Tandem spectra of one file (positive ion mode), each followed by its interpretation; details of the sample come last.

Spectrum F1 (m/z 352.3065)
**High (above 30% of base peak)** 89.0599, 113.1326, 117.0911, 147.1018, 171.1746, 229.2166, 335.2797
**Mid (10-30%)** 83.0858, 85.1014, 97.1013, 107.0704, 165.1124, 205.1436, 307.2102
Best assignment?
Precursor loses NH3 to 335.2797. By mass alone: 165.1124 C7H17O4+, 147.1018 C7H15O3+, 117.0911 C6H13O2+, 113.1326 C8H17+, 107.0704 C4H11O3+, 97.1013 C7H13+, 89.0599 C4H9O2+, 85.1014 C6H13+, 83.0858 C6H11+. RT = 10.4 min

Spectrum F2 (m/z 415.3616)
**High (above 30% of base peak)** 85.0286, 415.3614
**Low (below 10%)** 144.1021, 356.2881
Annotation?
Likely the lipid CAR 17:0 (C24H48NO4, [M]+). The selected precursor is its M+1 isotope peak. RT = 10.3 min

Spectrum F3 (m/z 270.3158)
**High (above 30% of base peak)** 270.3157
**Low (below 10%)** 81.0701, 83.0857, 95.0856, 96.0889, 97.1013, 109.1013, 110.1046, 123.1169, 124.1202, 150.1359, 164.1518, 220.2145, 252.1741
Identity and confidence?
Composition C18H40N+; not identified further. This scan alone may not settle the call. RT = 10.5 min

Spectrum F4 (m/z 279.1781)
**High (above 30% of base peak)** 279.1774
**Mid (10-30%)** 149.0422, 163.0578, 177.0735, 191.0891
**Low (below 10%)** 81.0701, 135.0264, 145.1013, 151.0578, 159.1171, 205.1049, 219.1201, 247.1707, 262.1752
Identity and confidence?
Ion formula probably C17H27OS+. RT = 10.5 min.
Peak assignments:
279.1774 C17H27OS+ precursor
262.1752 C17H26S+•
219.1201 C14H19S+
205.1049 C13H17S+
191.0891 C12H15S+
177.0735 C11H13S+
163.0578 C10H11S+
159.1171 C12H15+
151.0578 C9H11S+
149.0422 C9H9S+
145.1013 C11H13+
135.0264 C8H7S+
81.0701 C6H9+

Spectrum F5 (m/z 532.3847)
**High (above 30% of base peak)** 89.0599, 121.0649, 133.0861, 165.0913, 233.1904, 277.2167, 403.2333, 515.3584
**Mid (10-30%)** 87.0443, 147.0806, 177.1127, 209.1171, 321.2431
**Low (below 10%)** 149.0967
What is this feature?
[M+NH4]+ of C28H50O8, probably CC(C)(C)CC(C)(C)c1ccc(OCCOCCOCCOCCOCCOCCOCCO)cc1. RT = 10.5 min.
Peak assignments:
515.3584 C28H51O8+
403.2333 C20H35O8+ (*c1ccc(OCCOCCOCCOCCOCCOCCOCCO)cc1)
277.2167 C18H29O2+ (*CCOCCOc1ccc(C(C)(C)CC(C)(C)C)cc1)
233.1904 C16H25O+ (*CCOc1ccc(C(C)(C)CC(C)(C)C)cc1)
209.1171 C12H17O3+
165.0913 C10H13O2+
149.0967 C10H13O+
147.0806 C10H11O+
121.0649 C8H9O+
87.0443 C4H7O2+
Structure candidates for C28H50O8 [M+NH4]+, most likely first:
CC(C)(C)CC(C)(C)c1ccc(OCCOCCOCCOCCOCCOCCOCCO)cc1 (74%)
not listed (26%)

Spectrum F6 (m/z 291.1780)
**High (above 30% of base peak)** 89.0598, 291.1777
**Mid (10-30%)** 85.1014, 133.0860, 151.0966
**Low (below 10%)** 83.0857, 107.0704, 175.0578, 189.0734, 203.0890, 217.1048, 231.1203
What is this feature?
Ion formula probably C18H27OS+. This scan alone may not settle the call. Much of the strong signal is not assigned to this ion. RT = 10.4 min

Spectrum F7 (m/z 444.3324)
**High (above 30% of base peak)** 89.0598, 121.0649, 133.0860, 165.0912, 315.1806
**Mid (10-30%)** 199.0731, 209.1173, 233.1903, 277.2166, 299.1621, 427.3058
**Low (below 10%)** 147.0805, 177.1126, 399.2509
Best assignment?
[M+NH4]+ of C24H42O6, probably CC(C)(C)CC(C)(C)c1ccc(OCCOCCOCCOCCOCCO)cc1. Likely class: Benzene and substituted derivatives. RT = 10.5 min.
Peak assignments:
427.3058 C24H43O6+
315.1806 C16H27O6+ (*c1ccc(OCCOCCOCCOCCOCCO)cc1)
233.1903 C16H25O+ (*CCOc1ccc(C(C)(C)CC(C)(C)C)cc1)
209.1173 C12H17O3+
165.0912 C10H13O2+
147.0805 C10H11O+
121.0649 C8H9O+
Structure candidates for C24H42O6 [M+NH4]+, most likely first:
CC(C)(C)CC(C)(C)c1ccc(OCCOCCOCCOCCOCCO)cc1 (75%)
not listed (25%)

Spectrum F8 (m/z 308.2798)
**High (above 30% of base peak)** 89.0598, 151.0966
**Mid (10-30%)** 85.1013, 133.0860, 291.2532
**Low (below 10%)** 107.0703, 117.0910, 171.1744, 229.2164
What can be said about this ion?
[M+NH4]+ of C16H34O4; a weak lead is 2-[2-(2-decoxyethoxy)ethoxy]ethanol, CCCCCCCCCCOCCOCCOCCO or something close to it. RT = 10.4 min.
Peak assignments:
291.2532 C16H35O4+
229.2164 C14H29O2+
151.0966 C6H15O4+
117.0910 C6H13O2+
107.0703 C4H11O3+
85.1013 C6H13+
Structure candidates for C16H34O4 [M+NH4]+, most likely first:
2-[2-(2-decoxyethoxy)ethoxy]ethanol, CCCCCCCCCCOCCOCCOCCO (56%)
2-[2-[2-(8-methylnonoxy)ethoxy]ethoxy]ethanol, CC(C)CCCCCCCOCCOCCOCCO (11%)
not listed (33%)

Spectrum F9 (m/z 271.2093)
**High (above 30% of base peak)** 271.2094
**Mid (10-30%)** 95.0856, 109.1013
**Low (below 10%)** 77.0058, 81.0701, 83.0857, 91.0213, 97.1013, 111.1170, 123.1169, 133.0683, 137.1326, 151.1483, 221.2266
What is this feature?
Likely formula C16H30OS ([M+H]+, ion C16H31OS+). RT = 10.5 min.
Peak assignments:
271.2094 C16H31OS+ precursor
221.2266 C16H29+
151.1483 C11H19+
137.1326 C10H17+
133.0683 C6H13OS+
123.1169 C9H15+
111.1170 C8H15+
109.1013 C8H13+
97.1013 C7H13+
95.0856 C7H11+
91.0213 C3H7OS+
83.0857 C6H11+
81.0701 C6H9+
77.0058 C2H5OS+

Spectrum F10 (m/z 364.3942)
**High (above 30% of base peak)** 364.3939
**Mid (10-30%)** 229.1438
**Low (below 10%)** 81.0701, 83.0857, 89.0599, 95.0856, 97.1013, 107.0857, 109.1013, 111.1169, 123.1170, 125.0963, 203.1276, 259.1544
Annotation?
By mass alone: 125.0963 C8H13O+, 123.1170 C9H15+, 109.1013 C8H13+, 97.1013 C7H13+, 95.0856 C7H11+, 83.0857 C6H11+, 81.0701 C6H9+. RT = 10.4 min

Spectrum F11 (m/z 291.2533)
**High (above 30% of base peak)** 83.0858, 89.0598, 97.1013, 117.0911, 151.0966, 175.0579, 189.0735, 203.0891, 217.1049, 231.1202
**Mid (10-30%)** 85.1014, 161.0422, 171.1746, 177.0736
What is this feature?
Likely formula C16H34O4 ([M+H]+, ion C16H35O4+). RT = 10.4 min

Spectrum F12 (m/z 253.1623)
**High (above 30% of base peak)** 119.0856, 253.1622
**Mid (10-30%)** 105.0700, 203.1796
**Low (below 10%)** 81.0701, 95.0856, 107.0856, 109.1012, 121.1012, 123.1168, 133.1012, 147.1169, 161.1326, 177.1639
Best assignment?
Ion formula probably C15H25OS+. RT = 9.9 min.
Peak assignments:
253.1622 C15H25OS+ precursor
203.1796 C15H23+
177.1639 C13H21+
161.1326 C12H17+
147.1169 C11H15+
133.1012 C10H13+
123.1168 C9H15+
121.1012 C9H13+
119.0856 C9H11+
109.1012 C8H13+
107.0856 C8H11+
105.0700 C8H9+
95.0856 C7H11+
81.0701 C6H9+

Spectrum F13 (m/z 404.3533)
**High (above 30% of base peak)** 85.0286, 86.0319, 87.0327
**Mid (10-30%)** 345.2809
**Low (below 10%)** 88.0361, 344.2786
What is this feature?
Precursor loses C3H9N to 345.2809. By mass alone: 85.0286 C4H5O2+. RT = 10.1 min

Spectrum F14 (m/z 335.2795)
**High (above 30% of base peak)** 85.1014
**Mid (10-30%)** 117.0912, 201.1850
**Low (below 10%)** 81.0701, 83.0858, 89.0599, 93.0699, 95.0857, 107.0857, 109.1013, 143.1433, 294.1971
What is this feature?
Likely formula C18H38O5 ([M+H]+, ion C18H39O5+). RT = 10.3 min.
Peak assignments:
201.1850 C12H25O2+
143.1433 C9H19O+
117.0912 C6H13O2+
95.0857 C7H11+
85.1014 C6H13+
83.0858 C6H11+
Structure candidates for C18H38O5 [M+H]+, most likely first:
CCCC(C)COCC(C)OCC(C)OCC(C)OCC(C)O (18%)
2-[2-[2-(2-hexoxypropoxy)propoxy]propoxy]propan-1-ol, CCCCCCOC(C)COC(C)COC(C)COC(C)CO (15%)
2-[2-[2-(2-hexan-2-yloxypropoxy)propoxy]propoxy]propan-1-ol, CCCCC(C)OC(C)COC(C)COC(C)COC(C)CO (9%)
CCCCCCOCC(C)OCC(C)OCC(C)OCC(C)O (8%)
2-[2-[2-(2-hexan-3-yloxypropoxy)propoxy]propoxy]propan-1-ol, CCCC(CC)OC(C)COC(C)COC(C)COC(C)CO (3%)
not listed (47%)

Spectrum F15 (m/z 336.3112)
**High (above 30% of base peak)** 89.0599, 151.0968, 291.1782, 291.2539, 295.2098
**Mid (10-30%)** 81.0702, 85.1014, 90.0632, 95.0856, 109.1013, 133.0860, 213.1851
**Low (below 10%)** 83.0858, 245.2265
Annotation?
Composition C18H42NO4+; not identified further. RT = 10.4 min.
Peak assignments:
291.2539 C16H35O4+
151.0968 C6H15O4+
109.1013 C8H13+
95.0856 C7H11+
85.1014 C6H13+
83.0858 C6H11+
81.0702 C6H9+

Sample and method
Source given for the study: environmental samples
Instrument: Q Exactive
Study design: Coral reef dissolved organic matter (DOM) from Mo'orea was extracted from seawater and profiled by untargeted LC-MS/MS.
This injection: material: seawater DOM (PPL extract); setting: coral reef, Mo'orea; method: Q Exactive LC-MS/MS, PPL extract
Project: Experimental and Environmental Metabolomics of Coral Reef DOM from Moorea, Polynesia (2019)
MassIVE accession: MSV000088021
